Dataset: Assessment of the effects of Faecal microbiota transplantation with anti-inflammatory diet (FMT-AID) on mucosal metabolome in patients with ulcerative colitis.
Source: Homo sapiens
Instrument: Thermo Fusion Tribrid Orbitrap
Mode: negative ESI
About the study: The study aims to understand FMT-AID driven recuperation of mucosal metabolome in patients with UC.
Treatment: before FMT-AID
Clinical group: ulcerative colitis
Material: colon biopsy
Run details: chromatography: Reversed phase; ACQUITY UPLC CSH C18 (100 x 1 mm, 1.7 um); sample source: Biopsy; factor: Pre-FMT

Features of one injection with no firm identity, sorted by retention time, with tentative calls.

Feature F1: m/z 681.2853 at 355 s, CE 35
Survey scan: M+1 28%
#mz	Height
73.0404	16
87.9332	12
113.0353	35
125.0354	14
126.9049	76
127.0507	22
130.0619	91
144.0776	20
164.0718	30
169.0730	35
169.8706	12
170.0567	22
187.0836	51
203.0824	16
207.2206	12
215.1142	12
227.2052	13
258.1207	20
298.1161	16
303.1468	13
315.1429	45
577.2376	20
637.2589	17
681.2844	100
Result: Ion C28H41N8O12-, likely [M-H]- of C28H42N8O12; structure open. A better scan would help confirm this.
Assigned peaks: 73.0404 = C2H5N2O- | 113.0353 = C4H5N2O2- | 125.0354 = C5H5N2O2- | 127.0507 = C5H7N2O2- | 130.0619 = C4H8N3O2- | 144.0776 = C5H10N3O2- | 164.0718 = C9H10NO2- | 169.0730 = C6H9N4O2- | 170.0567 = C6H8N3O3- | 187.0836 = C6H11N4O3- | 203.0824 = C11H11N2O2- | 215.1142 = C8H15N4O3- | 258.1207 = C9H16N5O4- | 298.1161 = C13H18N2O6-• | 303.1468 = C17H21NO4-• | 315.1429 = C13H21N3O6-• | 681.2844 = C28H41N8O12- (precursor)

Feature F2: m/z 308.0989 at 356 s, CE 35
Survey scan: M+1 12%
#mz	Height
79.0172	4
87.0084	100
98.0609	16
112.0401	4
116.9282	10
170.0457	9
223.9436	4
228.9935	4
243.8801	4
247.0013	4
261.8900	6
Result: Tentatively N-acetylneuraminate, CC(=O)NC1C(O)CC(O)(C(=O)O)OC1C(O)C(O)CO (C11H19NO9, [M-H]-).
Assigned peaks: 87.0084 = C3H3O3- | 98.0609 = C5H8NO- | 170.0457 = C7H8NO4-
Candidates for C11H19NO9 [M-H]-, with the chance of each: N-acetylneuraminate, CC(=O)NC1C(O)CC(O)(C(=O)O)OC1C(O)C(O)CO (0.51) | Aceneuramic acid, CC(=O)NC(C(O)CC(=O)C(=O)O)C(O)C(O)C(O)CO (0.08) | none of these (0.41)

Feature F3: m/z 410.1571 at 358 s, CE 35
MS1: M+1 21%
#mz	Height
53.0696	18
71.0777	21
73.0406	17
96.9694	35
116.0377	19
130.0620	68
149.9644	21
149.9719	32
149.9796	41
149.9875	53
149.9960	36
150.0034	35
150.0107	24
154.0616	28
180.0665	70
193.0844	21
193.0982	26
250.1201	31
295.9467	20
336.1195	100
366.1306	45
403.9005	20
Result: Best ion formula, uncertain: C18H24N3O8-.
Assigned peaks: 73.0406 = C2H5N2O- | 116.0377 = C7H4N2-• | 130.0620 = C4H8N3O2- | 150.0034 = C3H4NO6- | 154.0616 = C6H8N3O2- | 180.0665 = C9H10NO3- | 193.0844 = C9H11N3O2-• | 193.0982 = C10H13N2O2- | 336.1195 = C15H18N3O6- | 366.1306 = C16H20N3O7-

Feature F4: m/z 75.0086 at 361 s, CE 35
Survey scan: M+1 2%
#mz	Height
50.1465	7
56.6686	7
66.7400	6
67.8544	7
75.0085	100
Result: Composition C2H3O3-; not identified further. A better scan would help confirm this.

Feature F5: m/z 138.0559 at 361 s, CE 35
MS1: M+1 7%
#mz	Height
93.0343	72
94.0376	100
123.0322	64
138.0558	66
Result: Ion C7H8NO2-, likely [M-H]- of C7H9NO2; structure open.
Assigned peaks: 93.0343 = C6H5O- | 123.0322 = C6H5NO2-• | 138.0558 = C7H8NO2- (precursor)
Candidates for C7H9NO2 [M-H]-, with the chance of each: deferiprone, Cc1c(O)c(=O)ccn1C (0.36) | none of these (0.64)

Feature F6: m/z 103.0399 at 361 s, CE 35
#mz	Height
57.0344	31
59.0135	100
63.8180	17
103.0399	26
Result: Composition C4H7O3-; not identified further.
Assigned peaks: 57.0344 = C3H5O- | 59.0135 = C2H3O2- | 103.0399 = C4H7O3- (precursor)

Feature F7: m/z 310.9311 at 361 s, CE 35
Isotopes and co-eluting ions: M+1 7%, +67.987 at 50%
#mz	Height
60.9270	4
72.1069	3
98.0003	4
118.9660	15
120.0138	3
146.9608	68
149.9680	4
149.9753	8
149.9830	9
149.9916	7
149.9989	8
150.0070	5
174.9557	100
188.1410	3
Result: Reads as inorganic or metal-containing ion.

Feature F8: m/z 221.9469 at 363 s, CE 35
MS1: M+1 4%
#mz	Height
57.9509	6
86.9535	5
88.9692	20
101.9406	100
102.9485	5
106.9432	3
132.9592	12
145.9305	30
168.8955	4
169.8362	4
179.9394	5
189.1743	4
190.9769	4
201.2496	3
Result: Reads as inorganic or metal-containing ion.
